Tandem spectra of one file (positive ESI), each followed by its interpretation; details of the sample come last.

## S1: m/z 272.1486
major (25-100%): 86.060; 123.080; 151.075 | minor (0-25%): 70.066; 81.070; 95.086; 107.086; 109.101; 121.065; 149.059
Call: Low-mass fragments fit 123.080 C8H11O+, 121.065 C8H9O+, 109.101 C8H13+, 107.086 C8H11+, 95.086 C7H11+. RT = 5.1 min

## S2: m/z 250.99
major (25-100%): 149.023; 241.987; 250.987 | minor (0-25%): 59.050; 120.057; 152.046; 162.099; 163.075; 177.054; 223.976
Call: Unknown. RT = 5.1 min

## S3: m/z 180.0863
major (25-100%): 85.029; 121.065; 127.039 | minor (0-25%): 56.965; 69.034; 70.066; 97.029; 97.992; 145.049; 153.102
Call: No annotation. RT = 5.2 min

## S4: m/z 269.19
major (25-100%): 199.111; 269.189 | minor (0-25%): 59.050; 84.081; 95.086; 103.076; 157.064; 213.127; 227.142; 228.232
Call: Low-mass fragments fit 95.086 C7H11+. RT = 5.1 min

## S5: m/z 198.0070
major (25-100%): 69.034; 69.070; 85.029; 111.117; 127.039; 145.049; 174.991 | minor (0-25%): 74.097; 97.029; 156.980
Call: Not annotated. RT = 5.1 min

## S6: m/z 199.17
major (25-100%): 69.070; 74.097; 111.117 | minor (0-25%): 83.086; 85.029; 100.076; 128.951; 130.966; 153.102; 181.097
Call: Low-mass fragments fit 111.117 C8H15+. RT = 5.2 min

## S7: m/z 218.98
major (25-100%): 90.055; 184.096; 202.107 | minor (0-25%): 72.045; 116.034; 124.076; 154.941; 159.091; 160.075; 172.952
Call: No annotation. RT = 5.1 min

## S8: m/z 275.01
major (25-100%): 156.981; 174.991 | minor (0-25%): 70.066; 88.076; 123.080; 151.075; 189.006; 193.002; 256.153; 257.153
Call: Unassigned. RT = 5.1 min

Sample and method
Sample origin: Aspergillus wentii
Mass spectrometer: Q Exactive
Data set: FAC-MS A terreus
